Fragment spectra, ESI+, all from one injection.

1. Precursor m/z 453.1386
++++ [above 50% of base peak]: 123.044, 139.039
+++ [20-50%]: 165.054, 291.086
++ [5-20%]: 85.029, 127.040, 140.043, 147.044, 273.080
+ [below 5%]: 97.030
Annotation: Precursor loses C6H10O5 to 291.086. Fragments: 165.054 C9H9O3+, 139.039 C7H7O3+, 123.044 C7H7O2+. Tentatively Catechin 7-O-glucopyranoside, OCC1OC(Oc2cc(O)c3c(c2)OC(c2ccc(O)c(O)c2)C(O)C3)C(O)C(O)C1O or a related isomer (C21H24O11, [M+H]+). Likely class: Flavonoids. tR 1.4 min.
Chance of each structure for C21H24O11 [M+H]+: Catechin 7-O-glucopyranoside, OCC1OC(Oc2cc(O)c3c(c2)OC(c2ccc(O)c(O)c2)C(O)C3)C(O)C(O)C1O (0.50); Catechin-5-O-glucoside, OCC1OC(Oc2cc(O)cc3c2CC(O)C(c2ccc(O)c(O)c2)O3)C(O)C(O)C1O (0.17); Catechin 4'-O-glucopyranoside, OCC1OC(Oc2ccc(C3Oc4cc(O)cc(O)c4CC3O)cc2O)C(O)C(O)C1O (0.07); Catechin 3'-glucoside, OCC1OC(Oc2cc(C3Oc4cc(O)cc(O)c4CC3O)ccc2O)C(O)C(O)C1O (0.05); not listed (0.21)

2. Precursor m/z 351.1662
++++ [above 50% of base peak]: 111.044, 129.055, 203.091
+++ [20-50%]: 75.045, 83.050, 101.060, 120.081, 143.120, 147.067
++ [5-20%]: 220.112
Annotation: Small ions: 129.055 C6H9O3+, 111.044 C6H7O2+, 101.060 C5H9O2+. tR 1.5 min.

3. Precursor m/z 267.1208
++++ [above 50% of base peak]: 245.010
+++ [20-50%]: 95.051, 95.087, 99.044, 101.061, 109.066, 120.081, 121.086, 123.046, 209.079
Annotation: Small ions: 121.086 C5H13O3+, 120.081 C8H10N+, 99.044 C5H7O2+. Often a marker: 120.081 (phenylalanine immonium); isomers are possible. tR 1.5 min.

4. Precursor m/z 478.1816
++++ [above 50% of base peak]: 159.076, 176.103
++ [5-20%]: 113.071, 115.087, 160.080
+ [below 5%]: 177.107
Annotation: Small ions: 159.076 C6H11N2O3+, 115.087 C5H11N2O+, 113.071 C5H9N2O+. tR 1.5 min.

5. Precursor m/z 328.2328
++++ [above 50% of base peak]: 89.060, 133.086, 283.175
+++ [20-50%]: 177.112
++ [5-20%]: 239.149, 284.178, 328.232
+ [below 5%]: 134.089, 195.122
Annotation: Precursor loses C2H7N to 283.175. [M+NH4]+ of C14H30O7; best candidate, uncertain: CCOCCOCCOCCOCCOCCOCCO. Likely class: Organooxygen compounds. tR 1.5 min.
Chance of each structure for C14H30O7 [M+NH4]+: CCOCCOCCOCCOCCOCCOCCO (0.62); not listed (0.38)

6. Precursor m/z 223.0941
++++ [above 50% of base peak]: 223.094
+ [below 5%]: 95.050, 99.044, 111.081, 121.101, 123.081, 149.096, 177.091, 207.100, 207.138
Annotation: Peaks explained: 123.081 C8H11O+, 111.081 C7H11O+, 99.044 C5H7O2+, 95.050 C6H7O+. Ion formula probably C10H16NaO4+. tR 1.5 min.

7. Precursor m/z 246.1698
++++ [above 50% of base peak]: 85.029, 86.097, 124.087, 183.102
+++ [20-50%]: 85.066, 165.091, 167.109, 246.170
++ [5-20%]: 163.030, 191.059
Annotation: Assigned ions: 183.102 C10H15O3+, 165.091 C10H13O2+, 86.097 C5H12N+, 85.029 C4H5O2+. Composition C12H24NO4+; not identified further. tR 1.5 min.

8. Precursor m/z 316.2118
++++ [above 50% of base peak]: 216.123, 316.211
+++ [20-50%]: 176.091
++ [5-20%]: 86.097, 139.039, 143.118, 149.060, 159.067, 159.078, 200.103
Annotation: Fragments: 216.123 C10H18NO4+, 176.091 C7H14NO4+, 149.060 C9H9O2+, 139.039 C7H7O3+, 86.097 C5H12N+. C16H30NO5+; most likely C16H29NO5 as [M+H]+. No structure assigned. Likely class: Fatty Acyls. tR 1.5 min.
Chance of each structure for C16H29NO5 [M+H]+: COC(=O)CCC(=O)OCCN1C(C)(C)CC(O)CC1(C)C (0.38); C=C(CC(=O)OC)OOCCN1C(C)(C)CC(O)CC1(C)C (0.20); not listed (0.42)

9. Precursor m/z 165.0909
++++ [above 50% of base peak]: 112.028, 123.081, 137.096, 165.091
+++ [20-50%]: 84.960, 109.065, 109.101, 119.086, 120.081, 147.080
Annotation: Precursor loses H2O to 147.080, CO to 137.096, C2H2O to 123.081, CH2O2 to 119.086. Small ions: 137.096 C9H13O+, 123.081 C8H11O+, 109.065 C7H9O+. tR 1.5 min.

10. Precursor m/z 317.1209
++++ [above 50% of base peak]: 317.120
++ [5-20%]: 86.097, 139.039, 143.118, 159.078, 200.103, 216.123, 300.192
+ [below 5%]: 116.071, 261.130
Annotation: Small ions: 143.118 C7H15N2O+, 139.039 C7H7O3+, 86.097 C5H12N+. Often a marker: 86.097 (leucine or isoleucine immonium); isomers are possible. tR 1.5 min.

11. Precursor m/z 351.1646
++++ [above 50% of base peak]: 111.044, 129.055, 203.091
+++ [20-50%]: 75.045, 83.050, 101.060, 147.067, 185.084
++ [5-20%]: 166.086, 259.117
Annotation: Small ions: 129.055 C6H9O3+, 111.044 C6H7O2+, 101.060 C5H9O2+. tR 1.5 min.

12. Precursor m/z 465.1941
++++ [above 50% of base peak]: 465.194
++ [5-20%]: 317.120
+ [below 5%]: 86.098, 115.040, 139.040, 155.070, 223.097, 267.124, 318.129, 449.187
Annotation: Small ions: 155.070 C8H11O3+. tR 1.6 min.

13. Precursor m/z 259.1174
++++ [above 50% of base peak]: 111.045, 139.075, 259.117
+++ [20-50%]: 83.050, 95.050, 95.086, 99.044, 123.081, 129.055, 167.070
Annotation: Small ions: 129.055 C6H9O3+, 123.081 C8H11O+, 95.050 C6H7O+. tR 1.6 min.

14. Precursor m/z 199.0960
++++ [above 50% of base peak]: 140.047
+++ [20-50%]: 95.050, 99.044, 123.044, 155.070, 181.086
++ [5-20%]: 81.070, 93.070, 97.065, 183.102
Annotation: Precursor loses H2O to 181.086. C10H15O4+; most likely C10H14O4 as [M+H]+. No structure assigned. A better scan would help confirm this. tR 1.7 min.

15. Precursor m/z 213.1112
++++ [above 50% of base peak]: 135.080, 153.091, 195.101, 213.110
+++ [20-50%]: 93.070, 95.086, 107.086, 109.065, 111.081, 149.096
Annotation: Precursor loses H2O to 195.101, C2H4O2 to 153.091, CH2O2 + H2O to 149.096. Small ions: 135.080 C9H11O+, 107.086 C8H11+, 93.070 C7H9+. tR 1.7 min.

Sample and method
Organism: Homo sapiens
MS platform: Q Exactive
Preparation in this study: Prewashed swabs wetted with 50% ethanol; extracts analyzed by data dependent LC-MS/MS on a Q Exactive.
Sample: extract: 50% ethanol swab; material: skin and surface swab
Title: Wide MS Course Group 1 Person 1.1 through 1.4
